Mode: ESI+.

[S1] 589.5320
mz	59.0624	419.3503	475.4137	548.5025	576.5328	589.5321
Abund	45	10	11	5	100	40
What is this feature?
Composition C37H69N2O3+; not identified further. This ion alone may not settle the call. Much of the strong signal is not assigned to this ion. It comes off at 491 s.

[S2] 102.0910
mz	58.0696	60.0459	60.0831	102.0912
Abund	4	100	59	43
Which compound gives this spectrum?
Best ion formula, uncertain: C5H12NO+. It comes off at 493 s.

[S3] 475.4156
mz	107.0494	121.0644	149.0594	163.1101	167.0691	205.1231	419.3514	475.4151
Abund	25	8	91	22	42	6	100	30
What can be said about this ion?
Tentatively octadecyl 3-(3-tert-butyl-4-hydroxyphenyl)propanoate, CCCCCCCCCCCCCCCCCCOC(=O)CCc1ccc(O)c(C(C)(C)C)c1 or a related isomer (C31H54O3, [M+H]+). Likely class: Fatty Acyls. Estimated probability 0.58. It comes off at 494 s.
Candidates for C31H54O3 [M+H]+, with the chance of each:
octadecyl 3-(3-tert-butyl-4-hydroxyphenyl)propanoate, CCCCCCCCCCCCCCCCCCOC(=O)CCc1ccc(O)c(C(C)(C)C)c1 58%
tetradecyl 3-(3,5-ditert-butyl-4-hydroxyphenyl)propanoate, CCCCCCCCCCCCCCOC(=O)CCc1cc(C(C)(C)C)c(O)c(C(C)(C)C)c1 6%
octadecan-2-yl 3-(3-tert-butyl-4-hydroxyphenyl)propanoate, CCCCCCCCCCCCCCCCC(C)OC(=O)CCc1ccc(O)c(C(C)(C)C)c1 4%
octadecyl 3-(2-tert-butyl-4-hydroxyphenyl)propanoate, CCCCCCCCCCCCCCCCCCOC(=O)CCc1ccc(O)cc1C(C)(C)C 4%
not listed 28%
Peaks:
107.0494 C7H7O+
121.0644 C8H9O+
149.0594 C9H9O2+
167.0691 C9H11O3+
205.1231 C13H17O2+
419.3514 C27H47O3+
475.4151 C31H55O3+ (precursor)

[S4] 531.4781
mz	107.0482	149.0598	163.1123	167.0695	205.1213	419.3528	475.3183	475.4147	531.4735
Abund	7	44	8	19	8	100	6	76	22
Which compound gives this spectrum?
[M+H]+ of C35H62O3; probably Irganox 1076, CCCCCCCCCCCCCCCCCCOC(=O)CCc1cc(C(C)(C)C)c(O)c(C(C)(C)C)c1 or a near isomer. Estimated probability 0.77. It comes off at 494 s.
Candidates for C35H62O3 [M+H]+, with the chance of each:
Irganox 1076, CCCCCCCCCCCCCCCCCCOC(=O)CCc1cc(C(C)(C)C)c(O)c(C(C)(C)C)c1 77%
not listed 23%
Peaks:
107.0482 C7H7O+
149.0598 C9H9O2+
163.1123 C11H15O+
167.0695 C9H11O3+
205.1213 C13H17O2+
419.3528 C27H47O3+
475.4147 C31H55O3+
531.4735 C35H63O3+ (precursor)

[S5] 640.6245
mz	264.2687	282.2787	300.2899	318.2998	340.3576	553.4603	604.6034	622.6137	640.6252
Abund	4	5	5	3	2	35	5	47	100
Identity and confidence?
C40H82NO4+; most likely C40H81NO4 as [M+H]+. No structure assigned. Likely class: Sphingolipids. Estimated probability 0.99. It comes off at 495 s.
Peaks:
264.2687 C18H34N+
282.2787 C18H36NO+
300.2899 C18H38NO2+
318.2998 C18H40NO3+
340.3576 C22H46NO+
604.6034 C40H78NO2+
622.6137 C40H80NO3+
640.6252 C40H82NO4+ (precursor)

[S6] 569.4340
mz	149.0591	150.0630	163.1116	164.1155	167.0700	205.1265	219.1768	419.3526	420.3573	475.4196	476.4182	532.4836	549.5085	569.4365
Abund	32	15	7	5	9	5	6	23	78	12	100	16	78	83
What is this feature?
Best ion formula, uncertain: C35H62KO3+. This ion alone may not settle the call. It comes off at 496 s.

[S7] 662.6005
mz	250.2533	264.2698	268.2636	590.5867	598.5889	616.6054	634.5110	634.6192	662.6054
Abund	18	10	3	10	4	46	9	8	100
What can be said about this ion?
A weak lead: Cer 40:0;O3, C40H81NO4, [M+Na]+. This ion alone may not settle the call. Estimated probability 0.67. It comes off at 497 s.
Peaks:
250.2533 C17H32N+
264.2698 C18H34N+
268.2636 C17H34NO+
598.5889 C39H77NNaO+
616.6054 C39H79NNaO2+
662.6054 C40H81NNaO4+ (precursor)

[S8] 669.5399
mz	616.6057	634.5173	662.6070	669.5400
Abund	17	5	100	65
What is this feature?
Likely inorganic or metal-containing ion. This scan alone may not settle the call. Estimated probability 0.78. It comes off at 497 s.

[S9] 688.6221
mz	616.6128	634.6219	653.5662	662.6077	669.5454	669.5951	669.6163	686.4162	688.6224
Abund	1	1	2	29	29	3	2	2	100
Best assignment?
Likely inorganic or metal-containing ion. Estimated probability 0.80. It comes off at 497 s.

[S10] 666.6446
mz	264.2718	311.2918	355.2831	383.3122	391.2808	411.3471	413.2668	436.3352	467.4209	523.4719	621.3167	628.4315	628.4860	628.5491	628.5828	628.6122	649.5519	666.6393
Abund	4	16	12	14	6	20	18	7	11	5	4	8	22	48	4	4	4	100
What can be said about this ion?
Composition C42H84NO4+; not identified further. This scan alone may not settle the call. It comes off at 502 s.

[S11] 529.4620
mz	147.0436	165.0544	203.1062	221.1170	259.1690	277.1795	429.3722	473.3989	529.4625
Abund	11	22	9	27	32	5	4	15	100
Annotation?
Tentatively CCCCCCCCCCCCCCCCCCOC(=O)C=Cc1cc(C(C)(C)C)c(O)c(C(C)(C)C)c1 or a related isomer (C35H60O3, [M+H]+). Estimated probability 0.68. It comes off at 504 s.
Candidates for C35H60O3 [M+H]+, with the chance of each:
CCCCCCCCCCCCCCCCCCOC(=O)C=Cc1cc(C(C)(C)C)c(O)c(C(C)(C)C)c1 68%
not listed 32%
Peaks:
147.0436 C9H7O2+
165.0544 C9H9O3+
203.1062 C13H15O2+
221.1170 C13H17O3+
259.1690 C17H23O2+
277.1795 C17H25O3+
429.3722 C29H49O2+
473.3989 C31H53O3+
529.4625 C35H61O3+ (precursor)

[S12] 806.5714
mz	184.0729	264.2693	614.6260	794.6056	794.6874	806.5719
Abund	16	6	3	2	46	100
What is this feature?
Composition C46H81NO8P+; not identified further. It comes off at 506 s.

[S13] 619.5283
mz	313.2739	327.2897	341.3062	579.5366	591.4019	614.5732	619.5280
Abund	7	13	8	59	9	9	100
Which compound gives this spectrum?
Best ion formula, uncertain: C37H72NaO5+. It comes off at 507 s.
Peaks:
313.2739 C19H37O3+
327.2897 C20H39O3+
341.3062 C21H41O3+
619.5280 C37H72NaO5+ (precursor)

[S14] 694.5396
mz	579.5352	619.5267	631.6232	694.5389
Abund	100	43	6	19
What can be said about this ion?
Composition C37H77NO8P+; not identified further. It comes off at 507 s.

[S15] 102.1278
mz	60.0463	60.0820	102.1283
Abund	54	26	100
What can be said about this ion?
C6H16N+; most likely C6H15N as [M+H]+. No structure assigned. It comes off at 510 s.

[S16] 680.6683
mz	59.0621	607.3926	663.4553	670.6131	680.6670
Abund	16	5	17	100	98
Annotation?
Likely inorganic or metal-containing ion. This scan alone may not settle the call. Estimated probability 0.70. It comes off at 511 s.

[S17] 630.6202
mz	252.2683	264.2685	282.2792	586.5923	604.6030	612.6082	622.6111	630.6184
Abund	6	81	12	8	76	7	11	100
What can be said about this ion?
Best ion formula, uncertain: C42H80NO2+. Likely class: Sphingolipids. This scan alone may not settle the call. Estimated probability 0.77. It comes off at 513 s.
Peaks:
252.2683 C17H34N+
264.2685 C18H34N+
282.2792 C18H36NO+
586.5923 C40H76NO+
604.6030 C40H78NO2+
612.6082 C42H78NO+
630.6184 C42H80NO2+ (precursor)

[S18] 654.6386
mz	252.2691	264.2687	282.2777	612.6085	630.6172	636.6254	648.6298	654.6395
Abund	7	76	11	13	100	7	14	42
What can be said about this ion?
Best ion formula, uncertain: C41H84NO4+. It comes off at 514 s.

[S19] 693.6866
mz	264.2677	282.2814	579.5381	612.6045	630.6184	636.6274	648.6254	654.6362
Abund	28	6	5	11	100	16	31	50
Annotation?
Likely inorganic or metal-containing ion. Estimated probability 0.80. It comes off at 514 s.

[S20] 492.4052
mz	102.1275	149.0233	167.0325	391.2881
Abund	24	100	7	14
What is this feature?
Composition C30H54NO4+; not identified further. This scan alone may not settle the call. Estimated probability 0.93. It comes off at 515 s.
Peaks:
149.0233 C8H5O3+

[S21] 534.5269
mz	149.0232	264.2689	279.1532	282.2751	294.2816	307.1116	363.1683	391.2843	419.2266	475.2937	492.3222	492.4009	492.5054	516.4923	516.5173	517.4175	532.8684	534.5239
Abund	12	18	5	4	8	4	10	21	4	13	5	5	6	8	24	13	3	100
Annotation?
Best ion formula, uncertain: C35H68NO2+. This scan alone may not settle the call. It comes off at 515 s.

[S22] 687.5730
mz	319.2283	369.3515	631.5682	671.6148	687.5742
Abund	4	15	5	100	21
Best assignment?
Best ion formula, uncertain: C47H75O3+. This scan alone may not settle the call. Much of the strong signal is not assigned to this ion. It comes off at 515 s.

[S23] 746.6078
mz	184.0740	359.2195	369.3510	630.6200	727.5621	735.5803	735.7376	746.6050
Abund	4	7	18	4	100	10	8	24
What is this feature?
Best ion formula, uncertain: C49H80NO4+. This scan alone may not settle the call. Much of the strong signal is not assigned to this ion. It comes off at 516 s.

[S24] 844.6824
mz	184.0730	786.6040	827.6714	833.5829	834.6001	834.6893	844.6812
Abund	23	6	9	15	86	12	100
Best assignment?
Best ion formula, uncertain: C48H95NO8P+. It comes off at 517 s.

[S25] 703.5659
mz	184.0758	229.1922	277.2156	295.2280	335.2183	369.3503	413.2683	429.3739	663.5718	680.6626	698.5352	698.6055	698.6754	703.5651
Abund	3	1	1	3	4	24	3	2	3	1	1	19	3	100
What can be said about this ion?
Best ion formula, uncertain: C45H76NaO4+. Estimated probability 0.57. It comes off at 518 s.
Peaks:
295.2280 C18H31O3+
335.2183 C18H32NaO4+
703.5651 C45H76NaO4+ (precursor)

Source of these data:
Sample origin: Mus musculus
Study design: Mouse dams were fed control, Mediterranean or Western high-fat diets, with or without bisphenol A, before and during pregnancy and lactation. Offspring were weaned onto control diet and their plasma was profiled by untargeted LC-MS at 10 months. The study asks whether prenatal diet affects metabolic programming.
Material: plasma
Time: 10 months
Treatment: maternal control diet plus BPA
Data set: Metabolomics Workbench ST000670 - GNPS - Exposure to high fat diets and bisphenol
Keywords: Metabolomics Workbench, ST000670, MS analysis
